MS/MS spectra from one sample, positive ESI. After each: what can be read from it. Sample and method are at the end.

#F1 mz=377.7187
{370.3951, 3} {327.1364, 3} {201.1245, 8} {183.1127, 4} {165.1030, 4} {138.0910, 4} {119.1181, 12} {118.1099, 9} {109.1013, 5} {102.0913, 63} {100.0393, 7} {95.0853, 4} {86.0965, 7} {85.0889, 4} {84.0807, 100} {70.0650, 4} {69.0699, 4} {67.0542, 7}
By mass alone: 119.1181 C5H15N2O+, 102.0913 C5H12NO+, 86.0965 C5H12N+, 84.0807 C5H10N+, 67.0542 C5H7+. Formula: undetermined. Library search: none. Retention 8.1 min.

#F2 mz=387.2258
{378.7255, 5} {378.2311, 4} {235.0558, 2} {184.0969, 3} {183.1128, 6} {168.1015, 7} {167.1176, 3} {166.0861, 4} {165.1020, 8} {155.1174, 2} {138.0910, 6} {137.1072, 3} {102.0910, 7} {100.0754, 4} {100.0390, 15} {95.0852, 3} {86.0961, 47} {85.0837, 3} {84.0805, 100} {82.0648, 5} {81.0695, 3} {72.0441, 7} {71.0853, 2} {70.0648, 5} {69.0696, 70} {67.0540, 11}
By mass alone: 100.0390 C4H6NO2+, 86.0961 C5H12N+, 84.0805 C5H10N+, 69.0696 C5H9+, 67.0540 C5H7+. Formula: undetermined. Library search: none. Retention 8.1 min.

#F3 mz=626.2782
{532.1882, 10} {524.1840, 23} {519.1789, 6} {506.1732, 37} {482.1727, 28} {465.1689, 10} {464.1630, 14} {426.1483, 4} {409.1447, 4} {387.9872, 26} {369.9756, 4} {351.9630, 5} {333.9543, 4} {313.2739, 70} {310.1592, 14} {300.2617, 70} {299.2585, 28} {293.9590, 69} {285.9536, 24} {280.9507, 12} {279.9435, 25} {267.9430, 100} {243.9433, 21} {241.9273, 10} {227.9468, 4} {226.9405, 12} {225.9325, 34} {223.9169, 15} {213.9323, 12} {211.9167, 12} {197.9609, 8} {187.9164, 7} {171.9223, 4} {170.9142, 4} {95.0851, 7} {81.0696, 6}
By mass alone: 95.0851 C7H11+, 81.0696 C6H9+. Formula: undetermined. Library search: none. Retention 8.4 min.

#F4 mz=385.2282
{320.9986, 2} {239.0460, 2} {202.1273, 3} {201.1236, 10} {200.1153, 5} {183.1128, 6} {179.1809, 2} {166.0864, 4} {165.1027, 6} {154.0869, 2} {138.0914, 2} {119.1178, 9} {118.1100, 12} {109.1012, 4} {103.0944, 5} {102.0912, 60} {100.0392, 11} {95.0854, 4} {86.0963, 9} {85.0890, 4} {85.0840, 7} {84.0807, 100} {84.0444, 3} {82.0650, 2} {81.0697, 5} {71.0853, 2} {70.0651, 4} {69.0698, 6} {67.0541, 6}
By mass alone: 165.1027 C9H13N2O+, 119.1178 C5H15N2O+, 100.0392 C4H6NO2+, 86.0963 C5H12N+, 84.0807 C5H10N+. Formula: undetermined. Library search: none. Retention 8.5 min.

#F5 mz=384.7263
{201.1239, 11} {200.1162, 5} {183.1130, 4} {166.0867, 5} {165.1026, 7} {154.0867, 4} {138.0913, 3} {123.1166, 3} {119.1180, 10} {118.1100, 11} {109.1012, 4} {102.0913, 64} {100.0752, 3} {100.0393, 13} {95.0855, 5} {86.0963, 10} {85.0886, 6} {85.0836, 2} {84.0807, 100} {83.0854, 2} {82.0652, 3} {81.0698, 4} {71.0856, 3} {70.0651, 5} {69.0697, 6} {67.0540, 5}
By mass alone: 165.1026 C9H13N2O+, 119.1180 C5H15N2O+, 100.0393 C4H6NO2+, 86.0963 C5H12N+, 84.0807 C5H10N+. Formula: undetermined. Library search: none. Retention 8.5 min.

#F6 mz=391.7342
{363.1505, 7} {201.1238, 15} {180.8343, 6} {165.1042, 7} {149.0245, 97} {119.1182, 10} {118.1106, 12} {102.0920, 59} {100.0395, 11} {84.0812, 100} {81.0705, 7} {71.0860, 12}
By mass alone: 119.1182 C5H15N2O+, 102.0920 C5H12NO+, 100.0395 C4H6NO2+, 84.0812 C5H10N+, 71.0860 C5H11+. Formula: undetermined. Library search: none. Retention 8.6 min.

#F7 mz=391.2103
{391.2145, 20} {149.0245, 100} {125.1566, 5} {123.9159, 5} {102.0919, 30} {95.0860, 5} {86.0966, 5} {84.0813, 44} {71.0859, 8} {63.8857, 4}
By mass alone: 102.0919 C5H12NO+, 84.0813 C5H10N+, 71.0859 C5H11+. Formula: undetermined. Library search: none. Retention 8.7 min.

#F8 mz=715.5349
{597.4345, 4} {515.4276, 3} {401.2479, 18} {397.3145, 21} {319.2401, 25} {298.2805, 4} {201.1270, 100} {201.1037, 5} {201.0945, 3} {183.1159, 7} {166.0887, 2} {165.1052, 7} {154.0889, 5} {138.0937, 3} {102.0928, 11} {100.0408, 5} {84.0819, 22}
Peaks explained: 397.3145 C16H41N6O5+, 201.1270 C14H17O+. Best ion formula, uncertain: C36H71N6O8+. (p = 0.64). Retention 8.7 min.
Ranked candidates for C36H70N6O8 [M+H]+: CC(C)CCCCCCCCCC(=O)N(O)CCCCCNC(=O)CCC(=O)N(O)CCCCCNC(=O)CCC(=O)N(O)CCCCCN (11%); CCCCCCCCCCCCC(=O)N(O)CCCCCNC(=O)CCC(=O)N(O)CCCCCNC(=O)CCC(=O)N(O)CCCCCN (5%); none of these (84%)

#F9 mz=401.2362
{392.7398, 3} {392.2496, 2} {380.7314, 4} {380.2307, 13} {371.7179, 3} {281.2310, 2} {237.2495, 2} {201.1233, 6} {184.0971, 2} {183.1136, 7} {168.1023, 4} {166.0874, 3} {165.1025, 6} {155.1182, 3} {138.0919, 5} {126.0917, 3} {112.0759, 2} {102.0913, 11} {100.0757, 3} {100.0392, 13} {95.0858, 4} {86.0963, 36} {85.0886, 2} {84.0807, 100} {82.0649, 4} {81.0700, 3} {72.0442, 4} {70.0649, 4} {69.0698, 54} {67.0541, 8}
By mass alone: 100.0392 C4H6NO2+, 86.0963 C5H12N+, 84.0807 C5H10N+, 69.0698 C5H9+, 67.0541 C5H7+. Formula: undetermined. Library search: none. Retention 8.8 min.

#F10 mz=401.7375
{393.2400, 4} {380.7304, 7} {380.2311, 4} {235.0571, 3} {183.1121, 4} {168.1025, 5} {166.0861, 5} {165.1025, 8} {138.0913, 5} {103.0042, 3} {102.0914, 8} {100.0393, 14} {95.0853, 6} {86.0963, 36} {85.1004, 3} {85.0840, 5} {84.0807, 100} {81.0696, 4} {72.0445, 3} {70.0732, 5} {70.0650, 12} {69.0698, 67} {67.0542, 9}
By mass alone: 100.0393 C4H6NO2+, 86.0963 C5H12N+, 84.0807 C5H10N+, 70.0650 C4H8N+, 69.0698 C5H9+. Formula: undetermined. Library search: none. Retention 8.8 min.

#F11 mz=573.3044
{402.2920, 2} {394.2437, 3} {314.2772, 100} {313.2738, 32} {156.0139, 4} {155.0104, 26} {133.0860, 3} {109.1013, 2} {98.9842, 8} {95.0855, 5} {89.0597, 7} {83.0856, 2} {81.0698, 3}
Ion formula C25H50O12P+; adduct and structure open. Some main peaks are unassigned, so the spectrum may be mixed. Retention 8.9 min.

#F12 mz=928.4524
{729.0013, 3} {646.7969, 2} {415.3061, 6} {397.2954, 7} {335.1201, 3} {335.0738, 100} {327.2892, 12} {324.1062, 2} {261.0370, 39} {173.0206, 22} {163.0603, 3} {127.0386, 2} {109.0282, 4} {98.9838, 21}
Best ion formula, uncertain: C38H75NO22P+. (p = 0.68). Retention 8.9 min.
Ranked candidates for C38H71O22P [M+NH4]+: LPIM2(17:0/0:0), CCCCCCCCCCCCCCCCC(=O)OCC(O)COP(=O)(O)OC1C(OC2OC(CO)C(O)C(O)C2O)C(O)C(O)C(O)C1OC1OC(CO)C(O)C(O)C1O (48%); none of these (52%)

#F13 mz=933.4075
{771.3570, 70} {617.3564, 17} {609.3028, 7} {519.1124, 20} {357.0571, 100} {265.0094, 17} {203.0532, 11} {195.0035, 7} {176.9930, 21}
Peaks explained: 617.3564 C31H53O12+, 519.1124 C17H28O16P+, 176.9930 C3H7NaO5P+. Best ion formula, uncertain: C38H71NaO22P+. (p = 0.54). Retention 9.0 min.
Ranked candidates for C38H71O22P [M+Na]+: LPIM2(17:0/0:0), CCCCCCCCCCCCCCCCC(=O)OCC(O)COP(=O)(O)OC1C(OC2OC(CO)C(O)C(O)C2O)C(O)C(O)C(O)C1OC1OC(CO)C(O)C(O)C1O (30%); none of these (70%)

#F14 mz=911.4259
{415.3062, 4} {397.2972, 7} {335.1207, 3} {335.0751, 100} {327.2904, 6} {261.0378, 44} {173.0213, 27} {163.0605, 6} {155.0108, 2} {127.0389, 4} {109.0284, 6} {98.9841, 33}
Peaks explained: 327.2904 C20H39O3+, 261.0378 C6H14O9P+, 173.0213 C3H10O6P+, 163.0605 C6H11O5+, 109.0284 C6H5O2+, 98.9841 H4O4P+. Best ion formula, uncertain: C38H72O22P+. (p = 0.68). Retention 9.0 min.
Ranked candidates for C38H71O22P [M+H]+: LPIM2(17:0/0:0), CCCCCCCCCCCCCCCCC(=O)OCC(O)COP(=O)(O)OC1C(OC2OC(CO)C(O)C(O)C2O)C(O)C(O)C(O)C1OC1OC(CO)C(O)C(O)C1O (44%); none of these (56%)

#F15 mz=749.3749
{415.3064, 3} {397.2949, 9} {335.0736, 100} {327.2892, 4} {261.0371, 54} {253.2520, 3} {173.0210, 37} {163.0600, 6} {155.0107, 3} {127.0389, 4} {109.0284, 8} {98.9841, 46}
Assigned ions: 335.0736 C9H20O11P+, 261.0371 C6H14O9P+, 173.0210 C3H10O6P+, 98.9841 H4O4P+. Likely LPIM1(17:0/0:0), CCCCCCCCCCCCCCCCC(=O)OCC(O)COP(=O)(O)OC1C(O)C(O)C(O)C(O)C1OC1OC(CO)C(O)C(O)C1O or a close isomer (C32H61O17P, [M+H]+). (p = 0.74). Retention 9.0 min.
Ranked candidates for C32H61O17P [M+H]+: LPIM1(17:0/0:0), CCCCCCCCCCCCCCCCC(=O)OCC(O)COP(=O)(O)OC1C(O)C(O)C(O)C(O)C1OC1OC(CO)C(O)C(O)C1O (74%); none of these (26%)

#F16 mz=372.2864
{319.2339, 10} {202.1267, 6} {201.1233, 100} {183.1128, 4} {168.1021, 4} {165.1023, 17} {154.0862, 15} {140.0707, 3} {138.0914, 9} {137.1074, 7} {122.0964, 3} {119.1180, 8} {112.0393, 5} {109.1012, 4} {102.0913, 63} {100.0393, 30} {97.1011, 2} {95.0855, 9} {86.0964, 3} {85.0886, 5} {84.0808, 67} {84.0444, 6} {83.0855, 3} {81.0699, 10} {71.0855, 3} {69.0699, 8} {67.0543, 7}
Fragment formulas: 201.1233 C9H17N2O3+, 102.0913 C5H12NO+, 100.0393 C4H6NO2+, 84.0808 C5H10N+. Best ion formula, uncertain: C19H38N3O4+. (p = 0.56). Retention 9.2 min.

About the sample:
Acquired on: Orbitrap ID-X
Run details: method: Orbitrap ID-X LC-MS/MS; run type: blank
Data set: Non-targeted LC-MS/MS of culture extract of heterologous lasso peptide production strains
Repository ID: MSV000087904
